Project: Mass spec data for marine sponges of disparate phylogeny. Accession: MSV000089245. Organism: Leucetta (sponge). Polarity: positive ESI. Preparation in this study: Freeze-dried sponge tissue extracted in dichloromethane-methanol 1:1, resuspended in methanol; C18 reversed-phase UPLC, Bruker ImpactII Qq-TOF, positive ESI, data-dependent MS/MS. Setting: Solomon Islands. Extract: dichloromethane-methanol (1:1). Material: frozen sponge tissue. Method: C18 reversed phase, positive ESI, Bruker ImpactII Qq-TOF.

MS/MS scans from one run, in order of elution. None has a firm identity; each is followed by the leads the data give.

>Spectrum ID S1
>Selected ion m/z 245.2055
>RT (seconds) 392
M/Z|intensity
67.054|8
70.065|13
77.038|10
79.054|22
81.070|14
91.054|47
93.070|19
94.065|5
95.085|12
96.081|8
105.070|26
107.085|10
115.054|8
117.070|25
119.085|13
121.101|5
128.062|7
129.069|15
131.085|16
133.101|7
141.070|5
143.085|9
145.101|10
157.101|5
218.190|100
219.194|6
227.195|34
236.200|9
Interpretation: Mass differences fit H2O to 227.195. By mass alone: 70.065 C4H8N+.

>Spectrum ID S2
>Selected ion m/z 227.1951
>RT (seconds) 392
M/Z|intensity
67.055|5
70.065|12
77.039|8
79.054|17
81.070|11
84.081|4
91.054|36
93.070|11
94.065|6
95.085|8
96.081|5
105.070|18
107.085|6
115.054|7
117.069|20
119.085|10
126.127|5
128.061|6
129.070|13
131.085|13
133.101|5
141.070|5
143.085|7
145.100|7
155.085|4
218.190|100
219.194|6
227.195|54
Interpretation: No annotation.

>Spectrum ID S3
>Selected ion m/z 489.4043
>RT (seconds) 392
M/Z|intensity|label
81.070|3|
91.054|6|C7H7+
93.070|5|C7H9+
105.070|6|C8H9+
117.069|5|C9H9+
119.085|4|
129.069|3|
131.085|6|C10H11+
143.085|3|
145.101|3|
453.383|7|C30H49N2O+ (loss of 2 H2O)
471.394|100|C30H51N2O2+ (loss of H2O)
472.397|31|
473.402|6|
487.389|8|
489.404|25|precursor
Interpretation: Tentatively 2,29-diaminotriaconta-5,9,11,14,17,20-hexaene-3,8,28-triol, CC(N)C(O)CC=CCC(O)C=CC=CCC=CCC=CCC=CCCCCCCC(O)C(C)N or a related isomer (C30H52N2O3, [M+H]+). (p = 0.50).
Chance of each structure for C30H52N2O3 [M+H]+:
  2,29-diaminotriaconta-5,9,11,14,17,20-hexaene-3,8,28-triol, CC(N)C(O)CC=CCC(O)C=CC=CCC=CCC=CCC=CCCCCCCC(O)C(C)N (0.28)
  2,29-diaminotriaconta-4,8,11,14,17,20-hexaene-3,7,28-triol, CC(N)C(O)C=CCC(O)C=CCC=CCC=CCC=CCC=CCCCCCCC(O)C(C)N (0.11)
  CCCCCCC=CCCCC(CNC)C(CCN)C(CCc1ccccc1)C(C(=O)O)C(C)O (0.03)
  something else (0.58)

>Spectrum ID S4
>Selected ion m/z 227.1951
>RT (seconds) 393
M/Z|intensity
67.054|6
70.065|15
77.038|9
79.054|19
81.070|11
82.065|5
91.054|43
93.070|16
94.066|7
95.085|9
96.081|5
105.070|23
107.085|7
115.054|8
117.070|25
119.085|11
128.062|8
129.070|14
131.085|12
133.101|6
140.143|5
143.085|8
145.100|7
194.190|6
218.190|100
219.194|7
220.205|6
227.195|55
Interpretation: No confident match or formula.

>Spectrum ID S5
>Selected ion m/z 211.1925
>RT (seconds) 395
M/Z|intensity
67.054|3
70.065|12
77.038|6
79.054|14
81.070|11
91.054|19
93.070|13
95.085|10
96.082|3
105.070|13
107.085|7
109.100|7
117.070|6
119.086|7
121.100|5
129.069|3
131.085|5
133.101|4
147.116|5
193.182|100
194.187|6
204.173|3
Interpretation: Mass differences fit H2O to 193.182. By mass alone: 70.065 C4H8N+.

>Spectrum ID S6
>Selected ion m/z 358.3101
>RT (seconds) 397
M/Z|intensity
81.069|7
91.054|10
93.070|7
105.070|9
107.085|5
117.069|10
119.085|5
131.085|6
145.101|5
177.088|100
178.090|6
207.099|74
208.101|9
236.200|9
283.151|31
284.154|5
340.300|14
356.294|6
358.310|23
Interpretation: Mass differences fit H2O to 340.300. By mass alone: 145.101 C11H13+, 105.070 C8H9+, 93.070 C7H9+, 91.054 C7H7+.

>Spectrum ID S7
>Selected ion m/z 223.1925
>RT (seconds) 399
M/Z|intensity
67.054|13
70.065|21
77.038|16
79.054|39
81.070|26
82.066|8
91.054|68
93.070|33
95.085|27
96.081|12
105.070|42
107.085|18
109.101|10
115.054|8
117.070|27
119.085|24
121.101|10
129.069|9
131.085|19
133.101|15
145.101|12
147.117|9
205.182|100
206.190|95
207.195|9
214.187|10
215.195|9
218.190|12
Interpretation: Mass differences fit H2O to 205.182. By mass alone: 96.081 C6H10N+, 82.066 C5H8N+, 70.065 C4H8N+. Possible markers: 70.065 (proline immonium).

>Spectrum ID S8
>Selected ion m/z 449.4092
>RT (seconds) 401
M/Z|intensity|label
70.065|2|C4H8N+
79.054|3|C6H7+
81.070|4|C6H9+
91.054|4|C7H7+
93.070|4|C7H9+
95.085|5|C7H11+
96.082|1|C6H10N+
105.070|4|C8H9+
107.085|3|C8H11+
109.101|2|C8H13+
117.069|2|C9H9+
119.085|3|C9H11+
121.101|3|C9H13+
131.085|2|C10H11+
133.101|2|C10H13+
145.101|2|C11H13+
147.117|1|C11H15+
370.346|1|C26H44N+ (loss of C2H9NO2)
396.362|6|C28H46N+ (loss of 2 H2O + NH3)
397.364|2|
413.388|3|C28H49N2+ (loss of 2 H2O)
414.373|6|C28H48NO+ (loss of H2O + NH3)
415.376|2|
429.384|2|
431.399|6|C28H51N2O+ (loss of H2O)
432.402|2|
447.393|20|
449.409|100|precursor
Interpretation: Best ion formula, uncertain: C28H53N2O2+. (p = 0.70)

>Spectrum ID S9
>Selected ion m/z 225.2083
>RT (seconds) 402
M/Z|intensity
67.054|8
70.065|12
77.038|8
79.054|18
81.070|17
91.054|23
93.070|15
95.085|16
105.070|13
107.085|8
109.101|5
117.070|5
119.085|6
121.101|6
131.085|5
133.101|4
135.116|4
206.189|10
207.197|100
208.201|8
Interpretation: Mass differences fit H2O to 207.197. By mass alone: 70.065 C4H8N+.

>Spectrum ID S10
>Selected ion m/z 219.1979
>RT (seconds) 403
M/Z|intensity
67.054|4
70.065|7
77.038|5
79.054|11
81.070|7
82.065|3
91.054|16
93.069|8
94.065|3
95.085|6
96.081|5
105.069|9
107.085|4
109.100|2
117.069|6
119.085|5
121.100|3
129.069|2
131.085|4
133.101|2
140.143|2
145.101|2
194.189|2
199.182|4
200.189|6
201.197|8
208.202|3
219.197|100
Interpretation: By mass alone: 140.143 C9H18N+.

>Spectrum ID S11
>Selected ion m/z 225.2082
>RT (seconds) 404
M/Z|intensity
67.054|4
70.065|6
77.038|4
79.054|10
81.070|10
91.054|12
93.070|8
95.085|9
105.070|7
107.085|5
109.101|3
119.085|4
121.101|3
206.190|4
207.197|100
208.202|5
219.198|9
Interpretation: Mass differences fit H2O to 207.197. By mass alone: 70.065 C4H8N+.

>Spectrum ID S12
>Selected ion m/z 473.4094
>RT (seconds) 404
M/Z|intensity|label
67.054|2|C5H7+
70.065|4|C4H8N+
79.054|7|C6H7+
81.070|6|C6H9+
91.054|12|C7H7+
93.070|9|C7H9+
95.085|6|C7H11+
96.081|4|C6H10N+
105.070|10|C8H9+
107.085|5|C8H11+
117.070|6|C9H9+
119.085|7|C9H11+
121.101|3|C9H13+
129.069|3|C10H9+
131.085|7|C10H11+
133.101|4|C10H13+
143.085|3|C11H11+
145.101|5|C11H13+
157.101|2|C12H13+
159.116|2|C12H15+
420.362|3|C30H46N+ (loss of 2 H2O + NH3)
437.388|4|C30H49N2+ (loss of 2 H2O)
438.373|9|C30H48NO+ (loss of H2O + NH3)
439.376|3|
455.399|11|C30H51N2O+ (loss of H2O)
456.400|3|
471.393|4|
473.410|100|precursor
Interpretation: Tentatively Leucettamol A, CC(N)C(O)CC=CCC=CCC=CCC=CCC=CCC=CCCCCCCC(O)C(C)N or a related isomer (C30H52N2O2, [M+H]+). (p = 0.57).
Chance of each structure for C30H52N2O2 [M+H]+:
  Leucettamol A, CC(N)C(O)CC=CCC=CCC=CCC=CCC=CCC=CCCCCCCC(O)C(C)N (0.57)
  something else (0.43)

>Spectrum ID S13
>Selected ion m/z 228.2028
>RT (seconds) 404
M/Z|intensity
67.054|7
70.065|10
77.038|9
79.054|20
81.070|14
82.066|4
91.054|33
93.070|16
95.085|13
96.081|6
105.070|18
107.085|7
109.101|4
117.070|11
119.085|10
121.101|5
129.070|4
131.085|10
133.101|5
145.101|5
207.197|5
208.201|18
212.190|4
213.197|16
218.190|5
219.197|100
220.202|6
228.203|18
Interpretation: No annotation.

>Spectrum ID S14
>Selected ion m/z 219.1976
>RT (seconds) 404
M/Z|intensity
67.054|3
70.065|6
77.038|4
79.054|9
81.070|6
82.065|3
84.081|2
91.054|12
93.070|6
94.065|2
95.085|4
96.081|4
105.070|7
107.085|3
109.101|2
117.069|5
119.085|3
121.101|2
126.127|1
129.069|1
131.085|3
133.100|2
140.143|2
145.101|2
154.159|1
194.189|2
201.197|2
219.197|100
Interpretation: By mass alone: 154.159 C10H20N+, 140.143 C9H18N+.

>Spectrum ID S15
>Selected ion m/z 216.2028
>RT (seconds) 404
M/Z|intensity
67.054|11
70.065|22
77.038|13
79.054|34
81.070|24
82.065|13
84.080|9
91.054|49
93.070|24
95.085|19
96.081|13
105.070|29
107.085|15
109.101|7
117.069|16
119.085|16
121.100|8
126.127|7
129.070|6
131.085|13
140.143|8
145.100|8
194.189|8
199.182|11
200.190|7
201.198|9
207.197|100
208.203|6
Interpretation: No confident match or formula.

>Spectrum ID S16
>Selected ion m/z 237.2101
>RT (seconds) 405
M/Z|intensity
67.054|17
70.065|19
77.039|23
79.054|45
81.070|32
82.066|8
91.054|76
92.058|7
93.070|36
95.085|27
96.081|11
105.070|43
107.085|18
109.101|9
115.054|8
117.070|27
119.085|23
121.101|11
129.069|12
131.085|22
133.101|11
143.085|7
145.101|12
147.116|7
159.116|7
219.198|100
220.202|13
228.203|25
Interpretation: Unknown.

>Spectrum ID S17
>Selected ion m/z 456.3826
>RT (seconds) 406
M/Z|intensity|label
67.054|1|C5H7+
70.065|1|C4H8N+
77.038|1|C6H5+
79.054|3|C6H7+
81.070|3|C6H9+
91.054|6|C7H7+
93.070|5|C7H9+
95.085|2|C7H11+
96.081|1|C6H10N+
105.070|5|C8H9+
107.085|3|C8H11+
109.101|1|C8H13+
117.070|3|C9H9+
119.085|3|C9H11+
121.101|2|C9H13+
129.069|2|C10H9+
131.085|4|C10H11+
133.101|2|C10H13+
143.085|1|C11H11+
145.101|3|C11H13+
147.116|1|C11H15+
157.101|1|C12H13+
159.116|1|C12H15+
171.116|1|C13H15+
438.372|14|C30H48NO+ (loss of H2O)
439.376|4|
454.367|1|
456.383|100|precursor
Interpretation: Likely formula C30H49NO2 ([M+H]+, ion C30H50NO2+). (p = 0.77)

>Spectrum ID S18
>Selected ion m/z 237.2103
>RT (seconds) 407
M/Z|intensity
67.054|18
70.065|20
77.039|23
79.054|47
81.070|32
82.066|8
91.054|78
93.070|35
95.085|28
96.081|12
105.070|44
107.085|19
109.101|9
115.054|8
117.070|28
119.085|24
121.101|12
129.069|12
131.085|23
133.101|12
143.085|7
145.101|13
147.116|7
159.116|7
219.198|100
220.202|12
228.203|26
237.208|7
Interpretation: Unknown.

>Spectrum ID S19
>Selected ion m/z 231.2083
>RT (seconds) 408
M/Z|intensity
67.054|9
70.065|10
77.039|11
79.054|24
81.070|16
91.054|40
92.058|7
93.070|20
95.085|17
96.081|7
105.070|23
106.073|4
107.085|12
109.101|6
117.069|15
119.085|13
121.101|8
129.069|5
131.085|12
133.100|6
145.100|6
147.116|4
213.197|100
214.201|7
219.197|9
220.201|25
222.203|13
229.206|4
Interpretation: Ranked ion formulas (unconfirmed): C12H27N2O2+, score 0.45. Mass differences fit H2O to 213.197. By mass alone: 109.101 C8H13+, 95.085 C7H11+, 81.070 C6H9+, 70.065 C4H8N+, 67.054 C5H7+.
